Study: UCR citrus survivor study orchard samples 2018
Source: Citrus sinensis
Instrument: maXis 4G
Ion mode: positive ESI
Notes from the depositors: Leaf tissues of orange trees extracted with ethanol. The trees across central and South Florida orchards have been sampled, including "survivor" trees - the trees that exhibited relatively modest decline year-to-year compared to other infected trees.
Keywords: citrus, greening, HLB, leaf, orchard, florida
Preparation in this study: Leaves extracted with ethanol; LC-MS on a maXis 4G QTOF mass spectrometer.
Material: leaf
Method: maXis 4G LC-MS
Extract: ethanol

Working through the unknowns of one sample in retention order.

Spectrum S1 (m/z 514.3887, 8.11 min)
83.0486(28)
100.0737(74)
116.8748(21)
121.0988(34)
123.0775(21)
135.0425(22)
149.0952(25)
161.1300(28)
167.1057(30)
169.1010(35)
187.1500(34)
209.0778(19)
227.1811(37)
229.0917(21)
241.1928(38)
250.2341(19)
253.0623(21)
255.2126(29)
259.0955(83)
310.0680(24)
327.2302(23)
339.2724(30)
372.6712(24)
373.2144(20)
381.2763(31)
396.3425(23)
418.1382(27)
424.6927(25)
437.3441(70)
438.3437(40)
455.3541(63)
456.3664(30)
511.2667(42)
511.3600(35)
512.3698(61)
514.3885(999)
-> Tentative composition C32H52NO4+.

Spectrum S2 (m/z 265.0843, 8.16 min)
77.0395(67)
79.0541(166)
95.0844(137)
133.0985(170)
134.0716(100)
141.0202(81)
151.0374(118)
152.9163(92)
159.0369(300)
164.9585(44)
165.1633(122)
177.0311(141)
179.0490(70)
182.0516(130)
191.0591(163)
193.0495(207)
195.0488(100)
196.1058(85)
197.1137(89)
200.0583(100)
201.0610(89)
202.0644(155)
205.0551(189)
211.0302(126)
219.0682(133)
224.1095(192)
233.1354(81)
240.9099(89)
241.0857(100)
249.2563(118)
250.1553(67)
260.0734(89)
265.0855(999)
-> Low-mass fragments fit 134.0716 C7H8N3+, 79.0541 C6H7+. No confident formula. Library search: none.

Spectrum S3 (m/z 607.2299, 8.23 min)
163.1480(36)
171.0257(25)
229.0831(40)
268.0605(39)
281.0790(887) "C15H14NaO4+"
282.0768(116)
283.1150(61) "C12H20NaO6+"
284.0575(25)
294.1222(24)
299.0908(168) "C17H15O5+"
300.0899(32)
311.2389(30)
313.1545(27)
326.1511(25)
345.2400(190)
346.2400(94)
349.1402(999) "C20H22NaO4+"
350.1467(92)
363.2861(48)
364.2943(28)
365.1355(164) "C20H22NaO5+"
366.1430(24)
367.1511(214) "C20H24NaO5+"
368.1522(30)
391.1134(27)
412.2506(31)
420.2383(27)
445.1873(39)
469.0846(24)
483.6676(31)
520.2475(31)
604.1889(66)
604.3668(34)
605.2986(44)
605.3966(41)
607.2306(297) "C35H36NaO8+ precursor"
-> Tentative composition C35H36NaO8+. Estimated probability 0.53.

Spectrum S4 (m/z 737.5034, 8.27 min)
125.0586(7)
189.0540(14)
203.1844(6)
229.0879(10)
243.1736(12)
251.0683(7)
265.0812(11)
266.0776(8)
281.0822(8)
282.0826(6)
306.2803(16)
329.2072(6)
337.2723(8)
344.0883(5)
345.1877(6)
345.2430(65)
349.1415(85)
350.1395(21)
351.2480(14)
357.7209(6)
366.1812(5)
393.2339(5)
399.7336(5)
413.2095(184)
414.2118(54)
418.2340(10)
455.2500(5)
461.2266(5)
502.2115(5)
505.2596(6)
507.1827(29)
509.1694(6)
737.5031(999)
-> Tentative composition C36H74NaO13+. This ion alone may not settle the call.

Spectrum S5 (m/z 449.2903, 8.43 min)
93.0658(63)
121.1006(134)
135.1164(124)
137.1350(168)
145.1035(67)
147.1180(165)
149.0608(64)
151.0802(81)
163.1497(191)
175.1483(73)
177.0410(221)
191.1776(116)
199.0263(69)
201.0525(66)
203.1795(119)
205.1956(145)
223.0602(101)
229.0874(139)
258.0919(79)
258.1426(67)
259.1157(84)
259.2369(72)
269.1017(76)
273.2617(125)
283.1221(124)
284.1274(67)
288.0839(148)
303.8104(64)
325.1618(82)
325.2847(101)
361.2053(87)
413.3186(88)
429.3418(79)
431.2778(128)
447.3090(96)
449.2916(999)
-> Tentative composition C26H41O6+. This scan alone may not settle the call.

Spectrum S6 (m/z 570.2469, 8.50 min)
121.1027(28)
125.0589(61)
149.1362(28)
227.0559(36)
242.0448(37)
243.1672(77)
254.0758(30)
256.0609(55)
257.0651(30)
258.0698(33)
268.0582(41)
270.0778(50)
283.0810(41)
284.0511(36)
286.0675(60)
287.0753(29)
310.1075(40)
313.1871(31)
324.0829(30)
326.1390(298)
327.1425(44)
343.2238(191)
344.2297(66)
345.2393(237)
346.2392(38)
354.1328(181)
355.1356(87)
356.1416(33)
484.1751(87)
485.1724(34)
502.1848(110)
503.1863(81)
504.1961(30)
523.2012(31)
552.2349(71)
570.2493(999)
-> Precursor loses H2O to 552.2349, C5H8 to 502.1848. No confident formula. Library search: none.

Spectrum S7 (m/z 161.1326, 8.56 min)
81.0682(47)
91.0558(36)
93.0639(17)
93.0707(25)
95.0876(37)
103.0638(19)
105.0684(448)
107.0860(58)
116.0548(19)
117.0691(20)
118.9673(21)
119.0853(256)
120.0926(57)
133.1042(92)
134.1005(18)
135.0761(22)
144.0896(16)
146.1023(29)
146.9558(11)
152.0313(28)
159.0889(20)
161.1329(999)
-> Composition C12H17+; not identified further. This scan alone may not settle the call.

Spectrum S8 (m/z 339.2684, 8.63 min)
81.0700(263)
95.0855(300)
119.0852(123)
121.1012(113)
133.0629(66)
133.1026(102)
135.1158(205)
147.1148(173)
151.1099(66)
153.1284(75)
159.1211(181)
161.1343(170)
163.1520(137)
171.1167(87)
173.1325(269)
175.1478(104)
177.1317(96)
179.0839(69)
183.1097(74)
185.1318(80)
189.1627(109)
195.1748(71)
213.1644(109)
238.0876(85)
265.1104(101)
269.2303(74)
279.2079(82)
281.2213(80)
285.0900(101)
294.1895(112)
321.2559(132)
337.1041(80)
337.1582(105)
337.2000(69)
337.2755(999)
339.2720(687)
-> Low-mass fragments fit 173.1325 C13H17+, 171.1167 C13H15+, 121.1012 C9H13+, 119.0852 C9H11+, 95.0855 C7H11+, 81.0700 C6H9+. No confident formula. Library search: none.

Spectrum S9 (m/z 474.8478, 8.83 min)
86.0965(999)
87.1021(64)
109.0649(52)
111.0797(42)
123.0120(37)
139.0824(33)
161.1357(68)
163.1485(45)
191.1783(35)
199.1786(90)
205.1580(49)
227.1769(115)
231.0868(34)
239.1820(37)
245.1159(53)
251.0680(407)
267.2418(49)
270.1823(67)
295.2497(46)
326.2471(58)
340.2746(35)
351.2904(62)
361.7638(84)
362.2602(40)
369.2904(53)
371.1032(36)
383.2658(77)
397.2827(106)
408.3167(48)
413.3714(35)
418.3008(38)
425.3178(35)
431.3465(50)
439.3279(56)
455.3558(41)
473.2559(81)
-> Low-mass fragments fit 109.0649 C7H9O+, 86.0965 C5H12N+. No confident formula. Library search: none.

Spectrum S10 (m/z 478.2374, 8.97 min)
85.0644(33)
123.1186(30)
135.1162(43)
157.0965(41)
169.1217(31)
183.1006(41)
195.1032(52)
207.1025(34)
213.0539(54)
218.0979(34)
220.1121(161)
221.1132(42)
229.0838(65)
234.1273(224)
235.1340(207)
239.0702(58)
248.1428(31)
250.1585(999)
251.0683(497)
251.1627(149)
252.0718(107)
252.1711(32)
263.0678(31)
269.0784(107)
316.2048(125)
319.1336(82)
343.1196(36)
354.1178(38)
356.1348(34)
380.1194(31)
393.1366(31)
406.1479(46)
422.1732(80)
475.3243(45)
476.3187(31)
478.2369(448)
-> Formula candidates: C24H36N3O5S+ (89% of fragment height). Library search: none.

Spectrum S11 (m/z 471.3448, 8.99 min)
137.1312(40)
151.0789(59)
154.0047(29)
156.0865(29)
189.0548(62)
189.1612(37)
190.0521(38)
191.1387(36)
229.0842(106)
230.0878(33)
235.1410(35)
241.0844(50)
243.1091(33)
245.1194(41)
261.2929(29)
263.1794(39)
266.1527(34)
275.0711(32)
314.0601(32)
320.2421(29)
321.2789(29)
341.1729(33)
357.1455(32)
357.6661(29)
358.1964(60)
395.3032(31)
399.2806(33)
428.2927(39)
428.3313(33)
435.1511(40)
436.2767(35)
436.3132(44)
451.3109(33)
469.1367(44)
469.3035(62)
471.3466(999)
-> Tentative composition C30H47O4+. This scan alone may not settle the call.

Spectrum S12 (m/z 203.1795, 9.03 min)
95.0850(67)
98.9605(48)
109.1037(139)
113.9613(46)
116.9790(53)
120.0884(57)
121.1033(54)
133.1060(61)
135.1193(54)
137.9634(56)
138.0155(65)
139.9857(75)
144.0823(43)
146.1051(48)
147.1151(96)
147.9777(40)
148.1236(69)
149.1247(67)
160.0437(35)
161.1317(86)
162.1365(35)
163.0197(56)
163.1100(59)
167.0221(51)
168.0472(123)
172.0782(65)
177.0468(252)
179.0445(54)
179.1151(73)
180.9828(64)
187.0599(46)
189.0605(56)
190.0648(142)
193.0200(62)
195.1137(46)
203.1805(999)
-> Tentative composition C15H23+.

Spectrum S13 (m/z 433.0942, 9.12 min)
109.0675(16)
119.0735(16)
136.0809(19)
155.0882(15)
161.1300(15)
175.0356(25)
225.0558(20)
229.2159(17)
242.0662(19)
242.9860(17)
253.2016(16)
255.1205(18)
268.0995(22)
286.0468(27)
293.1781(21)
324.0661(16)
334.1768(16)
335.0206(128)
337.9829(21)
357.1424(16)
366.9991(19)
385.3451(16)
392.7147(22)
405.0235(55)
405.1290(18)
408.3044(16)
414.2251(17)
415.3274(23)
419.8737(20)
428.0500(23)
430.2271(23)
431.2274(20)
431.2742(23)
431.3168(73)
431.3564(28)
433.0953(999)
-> [M+Na]+ of C21H24Cl2O4; best candidate, uncertain: spirodiclofen, CCC(C)(C)C(=O)OC1=C(c2ccc(Cl)cc2Cl)C(=O)OC12CCCCC2.

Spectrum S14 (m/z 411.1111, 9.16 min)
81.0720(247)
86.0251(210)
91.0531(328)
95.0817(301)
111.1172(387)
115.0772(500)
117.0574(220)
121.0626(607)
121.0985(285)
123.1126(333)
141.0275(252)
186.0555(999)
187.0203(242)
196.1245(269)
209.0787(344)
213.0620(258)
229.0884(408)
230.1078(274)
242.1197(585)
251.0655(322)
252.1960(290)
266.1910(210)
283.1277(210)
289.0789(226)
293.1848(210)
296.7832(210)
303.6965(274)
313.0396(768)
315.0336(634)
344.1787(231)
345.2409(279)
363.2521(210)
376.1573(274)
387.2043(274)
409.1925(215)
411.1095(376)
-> Tentative composition C21H25Cl2O4+. This scan alone may not settle the call. Some main peaks are unassigned, so the spectrum may be mixed.

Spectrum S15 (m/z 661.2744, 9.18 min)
161.1329(24)
174.0521(21)
186.0514(20)
193.0544(20)
242.1152(50)
273.1496(22)
307.0883(20)
319.0935(48) "C18H16NaO4+"
324.1235(34)
334.1175(340) "C19H19NaO4+•"
335.1258(301) "C19H20NaO4+"
336.1319(75)
353.1338(22)
366.1691(67)
403.1873(999) "C24H28NaO4+"
404.1339(23)
404.1930(249)
405.2009(40)
434.2240(97)
435.2346(36)
659.2612(21)
659.3240(32)
-> C39H42NaO8+; most likely C39H42O8 as [M+Na]+. No structure assigned. Estimated probability 0.80.

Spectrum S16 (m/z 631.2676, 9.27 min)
151.1514(87)
155.0184(91) "C3H7O7+"
169.1070(73)
172.0004(77)
179.1066(71) "C11H15O2+"
197.9768(105) "C5H3NaO7+•"
209.0656(115) "C7H13O7+"
227.0353(73)
229.1058(113) "C11H17O5+"
250.1600(85)
253.0885(73)
261.1852(91) "C17H25O2+"
271.2061(75) "C19H27O+"
274.0672(145)
277.1056(75)
289.1220(95) "C20H17O2+"
319.0962(87) "C20H15O4+"
333.1110(117) "C21H17O4+"
334.1172(716) "C19H19NaO4+•"
335.1237(646)
336.1291(163)
345.2375(139)
348.1541(93)
365.3413(125)
383.3358(73)
396.2606(89)
403.1489(89)
403.1897(999) "C26H27O4+"
404.1939(692)
453.1634(141)
484.1909(101)
527.6882(89)
561.2977(85)
587.1514(83)
629.2704(93)
631.2641(165) "C38H40NaO7+ precursor"
-> C38H40NaO7+; most likely C38H40O7 as [M+Na]+. No structure assigned. This scan alone may not settle the call. Estimated probability 0.72.
Possible structures for C38H40O7 [M+Na]+ (probability): C=CC(C)(C)c1cc2c(OC3CC(C)(C)Oc4ccc5ccc(=O)oc5c43)c3c(c(C(C)(C)C=C)c2oc1=O)OC(C)(C)C=C3 (in silico): 10%; other: 90%
